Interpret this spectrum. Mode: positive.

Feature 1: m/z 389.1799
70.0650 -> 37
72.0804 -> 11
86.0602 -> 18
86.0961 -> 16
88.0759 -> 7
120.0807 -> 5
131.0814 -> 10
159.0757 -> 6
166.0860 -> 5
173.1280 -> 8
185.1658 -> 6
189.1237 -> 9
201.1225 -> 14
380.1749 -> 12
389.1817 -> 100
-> Low-mass fragments fit 131.0814 C5H11N2O2+, 86.0961 C5H12N+, 86.0602 C4H8NO+, 72.0804 C4H10N+, 70.0650 C4H8N+. Often a marker: 86.0961 (leucine or isoleucine immonium), 70.0650 (proline immonium); isomers are possible. Formula: undetermined. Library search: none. tR 88 s.

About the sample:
Sample origin: Burkholderia cenocepacia
MS platform: impact II
Extract: C18 SPE
Medium: M9 minimal medium
Method: positive mode, impact II
Genotype: wild type
Strain: K56-2
Title: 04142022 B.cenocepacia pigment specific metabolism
